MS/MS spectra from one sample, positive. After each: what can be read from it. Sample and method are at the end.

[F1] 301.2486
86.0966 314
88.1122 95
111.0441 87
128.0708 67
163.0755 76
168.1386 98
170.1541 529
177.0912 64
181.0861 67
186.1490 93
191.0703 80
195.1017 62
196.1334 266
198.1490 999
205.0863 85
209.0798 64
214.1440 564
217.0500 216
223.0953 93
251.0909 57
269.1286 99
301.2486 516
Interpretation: C16H33N2O3+; most likely C16H32N2O3 as [M+H]+. No structure assigned. Likely class: Fatty Acyls. This scan alone may not settle the call. tR 336 s.
Peak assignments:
  86.0966 = C5H12N+
  88.1122 = C5H14N+
  111.0441 = C6H7O2+
  128.0708 = C6H10NO2+
  163.0755 = C10H11O2+
  168.1386 = C10H18NO+
  170.1541 = C10H20NO+
  186.1490 = C10H20NO2+
  198.1490 = C11H20NO2+
  214.1440 = C11H20NO3+
  301.2486 = precursor
Possible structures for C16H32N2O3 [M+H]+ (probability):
  CCCCCNC(=O)CCCCC(=O)NCCCCCO (in silico) 0.16
  none of these 0.84

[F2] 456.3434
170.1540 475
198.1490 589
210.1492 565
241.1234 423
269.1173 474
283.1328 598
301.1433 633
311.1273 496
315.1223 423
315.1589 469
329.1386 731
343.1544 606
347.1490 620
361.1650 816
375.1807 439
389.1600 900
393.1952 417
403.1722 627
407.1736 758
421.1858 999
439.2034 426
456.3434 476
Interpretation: Composition C24H46N3O5+; not identified further. This scan alone may not settle the call. Much of the strong signal is not assigned to this ion. tR 435 s.

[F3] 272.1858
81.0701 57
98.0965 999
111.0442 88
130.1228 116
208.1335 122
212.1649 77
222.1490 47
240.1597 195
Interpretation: C14H26NO4+; most likely C14H25NO4 as [M+H]+. No structure assigned. Likely class: Fatty Acyls. tR 379 s.
Peak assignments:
  81.0701 = C6H9+
  98.0965 = C6H12N+
  111.0442 = C6H7O2+
  130.1228 = C7H16NO+
  208.1335 = C12H18NO2+
  212.1649 = C12H22NO2+
  222.1490 = C13H20NO2+
  240.1597 = C13H22NO3+

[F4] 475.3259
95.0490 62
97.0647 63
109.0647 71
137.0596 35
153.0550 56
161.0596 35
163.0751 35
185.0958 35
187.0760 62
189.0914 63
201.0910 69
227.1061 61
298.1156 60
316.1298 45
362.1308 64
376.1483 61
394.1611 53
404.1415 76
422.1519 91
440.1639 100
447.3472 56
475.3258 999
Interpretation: Composition C24H44N4NaO4+; not identified further. This ion alone may not settle the call. tR 265 s.
Peak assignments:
  95.0490 = C6H7O+
  97.0647 = C6H9O+
  109.0647 = C7H9O+
  137.0596 = C8H9O2+
  153.0550 = C8H9O3+
  161.0596 = C10H9O2+
  163.0751 = C10H11O2+
  185.0958 = C13H13O+
  187.0760 = C12H11O2+
  189.0914 = C12H13O2+
  201.0910 = C13H13O2+
  227.1061 = C15H15O2+
  475.3258 = precursor

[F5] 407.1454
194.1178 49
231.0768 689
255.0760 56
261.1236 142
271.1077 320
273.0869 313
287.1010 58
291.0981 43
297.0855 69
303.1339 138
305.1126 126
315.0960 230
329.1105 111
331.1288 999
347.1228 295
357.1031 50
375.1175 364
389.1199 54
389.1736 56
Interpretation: Ion formula probably C19H23N2O8+. tR 270 s.
Peak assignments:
  194.1178 = C11H16NO2+
  231.0768 = C12H11N2O3+
  255.0760 = C14H11N2O3+
  261.1236 = C14H17N2O3+
  271.1077 = C15H15N2O3+
  273.0869 = C14H13N2O4+
  291.0981 = C14H15N2O5+
  303.1339 = C16H19N2O4+
  305.1126 = C15H17N2O5+
  315.0960 = C13H17NO8+•
  329.1105 = C14H19NO8+•
  331.1288 = C17H19N2O5+
  347.1228 = C17H19N2O6+
  375.1175 = C18H19N2O7+

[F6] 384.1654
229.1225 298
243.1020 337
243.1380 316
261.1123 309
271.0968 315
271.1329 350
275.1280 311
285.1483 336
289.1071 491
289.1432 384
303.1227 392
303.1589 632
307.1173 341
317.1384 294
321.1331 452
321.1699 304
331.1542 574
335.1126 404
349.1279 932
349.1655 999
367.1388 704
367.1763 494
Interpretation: Composition C18H26NO8+; not identified further. tR 348 s.
Peak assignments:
  229.1225 = C15H17O2+
  243.1020 = C15H15O3+
  243.1380 = C16H19O2+
  261.1123 = C15H17O4+
  271.0968 = C16H15O4+
  271.1329 = C17H19O3+
  275.1280 = C16H19O4+
  289.1071 = C16H17O5+
  289.1432 = C17H21O4+
  303.1227 = C17H19O5+
  307.1173 = C16H19O6+
  321.1331 = C17H21O6+
  335.1126 = C17H19O7+
  349.1279 = C18H21O7+
  367.1388 = C18H23O8+

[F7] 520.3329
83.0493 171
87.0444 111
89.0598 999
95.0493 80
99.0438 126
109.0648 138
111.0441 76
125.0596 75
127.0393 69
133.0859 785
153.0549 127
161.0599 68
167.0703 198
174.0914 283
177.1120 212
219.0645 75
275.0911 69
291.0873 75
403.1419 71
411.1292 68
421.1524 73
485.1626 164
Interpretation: Ion formula probably C22H50NO12+. tR 256 s.
Peak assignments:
  83.0493 = C5H7O+
  87.0444 = C4H7O2+
  89.0598 = C4H9O2+
  95.0493 = C6H7O+
  99.0438 = C5H7O2+
  109.0648 = C7H9O+
  111.0441 = C6H7O2+
  125.0596 = C7H9O2+
  127.0393 = C6H7O3+
  133.0859 = C6H13O3+
  153.0549 = C8H9O3+
  161.0599 = C10H9O2+
  167.0703 = C9H11O3+
  174.0914 = C11H12NO+
  177.1120 = C8H17O4+
  219.0645 = C12H11O4+

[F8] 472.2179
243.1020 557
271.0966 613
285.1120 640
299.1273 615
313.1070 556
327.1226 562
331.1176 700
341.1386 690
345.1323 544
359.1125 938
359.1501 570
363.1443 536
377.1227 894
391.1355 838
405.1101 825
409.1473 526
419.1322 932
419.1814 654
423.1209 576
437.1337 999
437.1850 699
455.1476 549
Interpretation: Ion formula probably C22H34NO10+. tR 308 s.

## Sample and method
Source given for the study: environmental samples
Acquired on: Q Exactive
Extract: solid phase extraction (PPL), methanol
Method: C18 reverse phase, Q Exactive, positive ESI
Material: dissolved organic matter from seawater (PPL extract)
Dataset: Lab ETNP 2017 and 2018
Keywords: DOM, marine metabolomes
MassIVE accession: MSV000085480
